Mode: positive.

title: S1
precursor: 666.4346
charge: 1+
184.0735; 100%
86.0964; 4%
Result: Likely the lipid PC 25:1;O2 (C33H64NO10P, [M+H]+). Elutes at 5.8 min. CE 30.
Assigned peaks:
184.0735: C5H15NO4P+

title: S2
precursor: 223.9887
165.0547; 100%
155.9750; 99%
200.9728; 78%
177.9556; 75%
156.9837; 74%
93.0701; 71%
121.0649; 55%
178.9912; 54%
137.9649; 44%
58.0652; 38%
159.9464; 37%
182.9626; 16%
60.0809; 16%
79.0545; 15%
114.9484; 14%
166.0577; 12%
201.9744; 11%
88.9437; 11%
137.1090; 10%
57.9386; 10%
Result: Formula: undetermined. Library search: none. Elutes at 5.8 min. CE 30.

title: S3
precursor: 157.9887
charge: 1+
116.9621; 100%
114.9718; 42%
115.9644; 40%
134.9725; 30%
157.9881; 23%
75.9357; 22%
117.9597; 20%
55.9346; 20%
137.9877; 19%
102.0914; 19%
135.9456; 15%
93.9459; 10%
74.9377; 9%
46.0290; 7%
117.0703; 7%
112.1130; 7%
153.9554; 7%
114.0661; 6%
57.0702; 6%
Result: Reads as inorganic or metal-containing ion. Elutes at 5.8 min. CE 30.

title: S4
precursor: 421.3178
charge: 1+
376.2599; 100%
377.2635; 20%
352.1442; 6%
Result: Precursor loses C2H7N to 376.2599. Formula candidates: C23H41N4O3+, score 0.40. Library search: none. Elutes at 5.8 min. CE 30.

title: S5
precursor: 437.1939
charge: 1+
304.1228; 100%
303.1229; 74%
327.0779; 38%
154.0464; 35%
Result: Best ion formula, uncertain: C24H30NaO6+. Elutes at 5.9 min. CE 30.
Assigned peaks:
303.1229: C17H19O5+ loss of C7H11NaO

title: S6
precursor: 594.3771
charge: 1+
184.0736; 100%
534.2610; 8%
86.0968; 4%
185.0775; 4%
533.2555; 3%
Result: Tentatively the lipid PC 21:1;O (C29H56NO9P, [M+H]+). Elutes at 5.9 min. CE 30.
Assigned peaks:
86.0968: C5H12N+
184.0736: C5H15NO4P+

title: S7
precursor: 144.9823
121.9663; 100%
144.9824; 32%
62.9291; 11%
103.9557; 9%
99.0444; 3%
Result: Reads as inorganic or metal-containing ion. Elutes at 5.9 min. CE 30.

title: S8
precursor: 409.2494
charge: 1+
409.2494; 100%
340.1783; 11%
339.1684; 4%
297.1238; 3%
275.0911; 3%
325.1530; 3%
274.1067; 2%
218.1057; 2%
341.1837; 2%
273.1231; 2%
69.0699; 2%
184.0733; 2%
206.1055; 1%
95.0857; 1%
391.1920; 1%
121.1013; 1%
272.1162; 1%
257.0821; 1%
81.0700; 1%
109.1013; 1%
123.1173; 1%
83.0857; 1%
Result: Fragments with one fitting formula: 123.1173 C9H15+, 121.1013 C9H13+, 109.1013 C8H13+, 95.0857 C7H11+, 83.0857 C6H11+, 81.0700 C6H9+, 69.0699 C5H9+. Formula: undetermined. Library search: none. Elutes at 5.9 min. CE 30.

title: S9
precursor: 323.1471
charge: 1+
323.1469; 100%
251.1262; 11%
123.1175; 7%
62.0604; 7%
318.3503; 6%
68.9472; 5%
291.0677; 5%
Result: Best ion formula, uncertain: C15H24NaO6+. Elutes at 5.9 min. CE 30.

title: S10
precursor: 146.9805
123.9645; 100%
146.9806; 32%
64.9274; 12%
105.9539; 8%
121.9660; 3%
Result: Likely magnesium adduct ion: MgC2H4N2O2Cl+. Elutes at 5.9 min. CE 30.

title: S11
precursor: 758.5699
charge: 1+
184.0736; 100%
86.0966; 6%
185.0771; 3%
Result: Tentatively the lipid PC 34:2 (C42H80NO8P, [M+H]+). Elutes at 5.9 min. CE 30.
Assigned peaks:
86.0966: C5H12N+
184.0736: C5H15NO4P+

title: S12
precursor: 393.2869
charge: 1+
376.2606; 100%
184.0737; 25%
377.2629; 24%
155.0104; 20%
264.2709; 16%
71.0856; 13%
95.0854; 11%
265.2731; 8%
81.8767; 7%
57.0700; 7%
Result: Tentatively CC(C)(C)C(=O)Nc1cc(NC(=O)C(C)(C)C)cc(NC(=O)C(C)(C)C)c1 (C21H33N3O3, [M+NH4]+). This ion alone may not settle the call. Elutes at 5.9 min. CE 30.
Assigned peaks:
57.0700: C4H9+
71.0856: C5H11+
95.0854: C7H11+
184.0737: C10H8N4+•
376.2606: C21H34N3O3+ loss of NH3

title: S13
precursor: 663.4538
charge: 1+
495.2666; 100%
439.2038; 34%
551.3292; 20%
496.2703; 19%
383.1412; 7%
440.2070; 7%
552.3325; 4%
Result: [M+H]+ of C42H63O4P, probably Tris(2,4-di-tert-butylphenyl)phosphate, CC(C)(C)c1ccc(OP(=O)(Oc2ccc(C(C)(C)C)cc2C(C)(C)C)Oc2ccc(C(C)(C)C)cc2C(C)(C)C)c(C(C)(C)C)c1. Elutes at 5.9 min. CE 30.
Assigned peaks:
383.1412: C22H24O4P+
439.2038: C26H32O4P+
495.2666: C30H40O4P+ loss of C12H24
551.3292: C34H48O4P+ loss of C8H16
Possible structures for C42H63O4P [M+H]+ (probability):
0.83 Tris(2,4-di-tert-butylphenyl)phosphate, CC(C)(C)c1ccc(OP(=O)(Oc2ccc(C(C)(C)C)cc2C(C)(C)C)Oc2ccc(C(C)(C)C)cc2C(C)(C)C)c(C(C)(C)C)c1
0.17 not listed

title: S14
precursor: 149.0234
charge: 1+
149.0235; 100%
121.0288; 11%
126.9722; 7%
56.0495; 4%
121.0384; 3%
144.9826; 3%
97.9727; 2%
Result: Best ion formula, uncertain: C8H5O3+. Elutes at 5.9 min. CE 30.

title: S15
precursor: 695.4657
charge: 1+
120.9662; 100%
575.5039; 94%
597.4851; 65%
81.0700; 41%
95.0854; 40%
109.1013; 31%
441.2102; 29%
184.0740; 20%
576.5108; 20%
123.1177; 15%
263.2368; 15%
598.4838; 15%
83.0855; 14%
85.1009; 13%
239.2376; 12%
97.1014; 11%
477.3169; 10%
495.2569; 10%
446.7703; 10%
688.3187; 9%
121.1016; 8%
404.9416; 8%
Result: Composition C37H69NaO8P+; not identified further. Class: Glycerophospholipids. Elutes at 5.9 min. CE 30.
Assigned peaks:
81.0700: C6H9+
83.0855: C6H11+
85.1009: C6H13+
95.0854: C7H11+
97.1014: C7H13+
109.1013: C8H13+
121.1016: C9H13+
123.1177: C9H15+
184.0740: C9H12O4+•
239.2376: C16H31O+
263.2368: C18H31O+
597.4851: C37H66NaO4+ loss of H3PO4

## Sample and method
Acquired on: Thermo Orbitrap Exploris 120
This injection: strain: isolate CR2; method: positive ion mode; material: sterilized milk culture; treatment: thermophilic isolate inoculated, 55 C for 48 hours; group: thermophile; chromatography: Reversed phase; ACQUITY UPLC HSS T3 (150 x 2.1mm,1.8um)
Title: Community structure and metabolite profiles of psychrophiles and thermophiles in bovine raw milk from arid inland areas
